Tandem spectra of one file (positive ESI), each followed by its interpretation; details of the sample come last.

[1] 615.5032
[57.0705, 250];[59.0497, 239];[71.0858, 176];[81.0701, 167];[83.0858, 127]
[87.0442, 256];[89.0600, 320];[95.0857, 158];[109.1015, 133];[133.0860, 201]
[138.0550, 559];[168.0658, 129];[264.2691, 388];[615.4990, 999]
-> Fragments with one fitting formula: 109.1015 C8H13+, 95.0857 C7H11+, 89.0600 C4H9O2+, 87.0442 C4H7O2+, 83.0858 C6H11+, 81.0701 C6H9+, 71.0858 C5H11+, 59.0497 C3H7O+, 57.0705 C4H9+. Often a marker: 89.0600 (polyethylene glycol unit); isomers are possible. Elutes at 5.2 min.

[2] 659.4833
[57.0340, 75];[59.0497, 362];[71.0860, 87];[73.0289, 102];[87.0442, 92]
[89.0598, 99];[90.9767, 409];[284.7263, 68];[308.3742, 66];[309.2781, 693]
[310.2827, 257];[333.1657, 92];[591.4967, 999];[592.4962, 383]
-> Fragments with one fitting formula: 89.0598 C4H9O2+, 87.0442 C4H7O2+, 73.0289 C3H5O2+, 71.0860 C5H11+, 59.0497 C3H7O+, 57.0340 C3H5O+. Elutes at 6.6 min.

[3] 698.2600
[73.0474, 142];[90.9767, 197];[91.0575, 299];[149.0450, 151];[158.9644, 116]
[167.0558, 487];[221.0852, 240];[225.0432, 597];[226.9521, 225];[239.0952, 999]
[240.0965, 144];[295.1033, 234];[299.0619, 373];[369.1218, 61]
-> Likely siloxane background ion. Confidence 0.95. Elutes at 7.7 min.

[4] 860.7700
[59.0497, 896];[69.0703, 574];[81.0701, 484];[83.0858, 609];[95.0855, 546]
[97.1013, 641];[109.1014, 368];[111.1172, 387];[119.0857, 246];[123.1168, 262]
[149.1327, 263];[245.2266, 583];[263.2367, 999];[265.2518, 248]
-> Best ion formula, uncertain: C54H102NO6+. Elutes at 6.5 min.
Annotated peaks: m/z 59.0497 C3H7O+; m/z 69.0703 C5H9+; m/z 81.0701 C6H9+; m/z 83.0858 C6H11+; m/z 95.0855 C7H11+; m/z 97.1013 C7H13+; m/z 109.1014 C8H13+; m/z 111.1172 C8H15+; m/z 119.0857 C9H11+; m/z 123.1168 C9H15+; m/z 149.1327 C11H17+; m/z 245.2266 C18H29+; m/z 263.2367 C18H31O+; m/z 265.2518 C18H33O+

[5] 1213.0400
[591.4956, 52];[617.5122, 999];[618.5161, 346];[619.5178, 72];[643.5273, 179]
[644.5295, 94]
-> Best ion formula, uncertain: C74H140NaO10+. The selected precursor is its M+1 isotope peak. Elutes at 6.6 min.

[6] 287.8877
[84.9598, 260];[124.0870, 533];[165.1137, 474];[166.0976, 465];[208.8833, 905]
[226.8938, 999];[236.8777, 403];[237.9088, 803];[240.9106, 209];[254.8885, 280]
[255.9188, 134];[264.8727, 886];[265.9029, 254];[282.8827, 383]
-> Likely inorganic or metal-containing ion. Confidence 0.80. Elutes at 7.8 min.

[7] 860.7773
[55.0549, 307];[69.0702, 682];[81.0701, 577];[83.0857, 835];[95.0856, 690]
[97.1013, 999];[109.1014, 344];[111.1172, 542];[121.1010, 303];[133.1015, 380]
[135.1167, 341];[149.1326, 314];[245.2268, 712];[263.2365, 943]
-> Best ion formula, uncertain: C54H102NO6+. Elutes at 7.4 min.
Annotated peaks: m/z 55.0549 C4H7+; m/z 69.0702 C5H9+; m/z 81.0701 C6H9+; m/z 83.0857 C6H11+; m/z 95.0856 C7H11+; m/z 97.1013 C7H13+; m/z 109.1014 C8H13+; m/z 111.1172 C8H15+; m/z 121.1010 C9H13+; m/z 133.1015 C10H13+; m/z 135.1167 C10H15+; m/z 149.1326 C11H17+; m/z 245.2268 C18H29+; m/z 263.2365 C18H31O+

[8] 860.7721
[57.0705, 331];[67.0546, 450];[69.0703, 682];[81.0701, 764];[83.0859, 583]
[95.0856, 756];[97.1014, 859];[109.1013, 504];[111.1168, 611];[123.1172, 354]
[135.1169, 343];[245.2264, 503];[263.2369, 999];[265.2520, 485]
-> Best ion formula, uncertain: C54H102NO6+. Elutes at 6.8 min.
Annotated peaks: m/z 57.0705 C4H9+; m/z 67.0546 C5H7+; m/z 69.0703 C5H9+; m/z 81.0701 C6H9+; m/z 83.0859 C6H11+; m/z 95.0856 C7H11+; m/z 97.1014 C7H13+; m/z 109.1013 C8H13+; m/z 111.1168 C8H15+; m/z 123.1172 C9H15+; m/z 135.1169 C10H15+; m/z 245.2264 C18H29+; m/z 263.2369 C18H31O+; m/z 265.2520 C18H33O+

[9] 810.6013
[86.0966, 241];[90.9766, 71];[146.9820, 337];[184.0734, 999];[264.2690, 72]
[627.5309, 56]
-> Ion C46H85NO8P+, likely [M+H]+ of C46H84NO8P; structure open. Class: Glycerophospholipids. Confidence 0.89. Elutes at 7.7 min.
Annotated peaks: m/z 86.0966 C5H12N+; m/z 184.0734 C5H15NO4P+; m/z 264.2690 C18H34N+

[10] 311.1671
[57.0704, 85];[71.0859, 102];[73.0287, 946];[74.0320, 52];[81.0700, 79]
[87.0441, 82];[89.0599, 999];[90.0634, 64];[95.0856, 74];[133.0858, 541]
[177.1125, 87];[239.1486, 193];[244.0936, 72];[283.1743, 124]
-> Fragments with one fitting formula: 95.0856 C7H11+, 89.0599 C4H9O2+, 87.0441 C4H7O2+, 81.0700 C6H9+, 73.0287 C3H5O2+, 71.0859 C5H11+, 57.0704 C4H9+. Often a marker: 89.0599 (polyethylene glycol unit); isomers are possible. Elutes at 0.1 min.

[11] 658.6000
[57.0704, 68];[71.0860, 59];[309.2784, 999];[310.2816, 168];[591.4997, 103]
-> Candidate ion formulas, none certain: C39H80NO6+ (score 0.50, explains 70%). Top candidate: [M+NH4]+ of C39H76O6. If C39H80NO6+: fragments: 309.2784 C20H37O2+, 71.0860 C5H11+, 57.0704 C4H9+. Elutes at 6.4 min.

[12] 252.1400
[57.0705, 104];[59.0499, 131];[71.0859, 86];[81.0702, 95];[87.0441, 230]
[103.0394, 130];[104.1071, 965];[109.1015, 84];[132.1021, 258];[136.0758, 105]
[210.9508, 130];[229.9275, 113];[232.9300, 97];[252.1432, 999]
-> Fragments with one fitting formula: 103.0394 C4H7O3+, 81.0702 C6H9+, 71.0859 C5H11+, 59.0499 C3H7O+, 57.0705 C4H9+. Candidate ion formulas, none certain: C17H18NO+ (score 0.18, explains 55%). Elutes at 8.4 min.

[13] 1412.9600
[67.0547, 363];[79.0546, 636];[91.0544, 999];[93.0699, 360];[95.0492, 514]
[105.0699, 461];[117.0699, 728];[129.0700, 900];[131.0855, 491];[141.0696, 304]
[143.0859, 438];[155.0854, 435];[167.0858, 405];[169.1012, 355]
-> Fragments with one fitting formula: 169.1012 C13H13+, 155.0854 C12H11+, 143.0859 C11H11+, 141.0696 C11H9+, 131.0855 C10H11+, 129.0700 C10H9+, 117.0699 C9H9+, 105.0699 C8H9+, 93.0699 C7H9+, 91.0544 C7H7+, 79.0546 C6H7+, 67.0547 C5H7+. Often a marker: 91.0544 (benzyl or tropylium); isomers are possible. Elutes at 4.9 min.

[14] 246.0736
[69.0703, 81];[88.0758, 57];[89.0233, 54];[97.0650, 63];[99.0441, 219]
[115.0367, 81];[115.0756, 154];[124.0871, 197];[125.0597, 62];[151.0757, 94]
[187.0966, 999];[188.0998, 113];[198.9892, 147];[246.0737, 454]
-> Best ion formula, uncertain: C11H13NNaO4+. This scan alone may not settle the call. Elutes at 1.2 min.

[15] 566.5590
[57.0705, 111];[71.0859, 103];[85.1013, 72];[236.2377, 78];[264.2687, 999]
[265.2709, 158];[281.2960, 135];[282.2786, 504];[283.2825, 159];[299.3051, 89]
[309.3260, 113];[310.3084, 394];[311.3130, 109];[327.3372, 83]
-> Fragments with one fitting formula: 85.1013 C6H13+, 71.0859 C5H11+, 57.0705 C4H9+. Elutes at 5.8 min.

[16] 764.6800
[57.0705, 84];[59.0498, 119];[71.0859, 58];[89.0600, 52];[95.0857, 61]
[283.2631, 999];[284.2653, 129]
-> Fragments with one fitting formula: 95.0857 C7H11+, 89.0600 C4H9O2+, 71.0859 C5H11+, 59.0498 C3H7O+, 57.0705 C4H9+. Elutes at 5.9 min.

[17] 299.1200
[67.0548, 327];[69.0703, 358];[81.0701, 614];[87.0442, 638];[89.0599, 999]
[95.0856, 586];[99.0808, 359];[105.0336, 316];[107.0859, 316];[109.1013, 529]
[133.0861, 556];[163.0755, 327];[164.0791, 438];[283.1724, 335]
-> Fragments with one fitting formula: 109.1013 C8H13+, 107.0859 C8H11+, 99.0808 C6H11O+, 95.0856 C7H11+, 89.0599 C4H9O2+, 87.0442 C4H7O2+, 81.0701 C6H9+, 69.0703 C5H9+, 67.0548 C5H7+. Often a marker: 89.0599 (polyethylene glycol unit); isomers are possible. Elutes at 3.3 min.

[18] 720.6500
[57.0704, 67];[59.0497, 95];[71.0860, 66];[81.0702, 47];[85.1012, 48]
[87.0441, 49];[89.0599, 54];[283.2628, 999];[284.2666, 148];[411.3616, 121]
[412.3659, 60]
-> Best ion formula, uncertain: C45H86NO5+. Confidence 0.51. Elutes at 6.0 min.
Annotated peaks: m/z 57.0704 C4H9+; m/z 59.0497 C3H7O+; m/z 71.0860 C5H11+; m/z 81.0702 C6H9+; m/z 85.1012 C6H13+; m/z 87.0441 C4H7O2+; m/z 283.2628 C18H35O2+

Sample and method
Species: Homo sapiens
Instrument: Q Exactive
Study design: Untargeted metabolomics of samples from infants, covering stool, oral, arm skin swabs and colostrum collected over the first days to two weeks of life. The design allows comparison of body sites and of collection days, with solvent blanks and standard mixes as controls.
Sample: material: feces; method: C18 reverse phase, positive ESI, Q Exactive; time: day 4; extract: ethanol-water (9:1)
Accession: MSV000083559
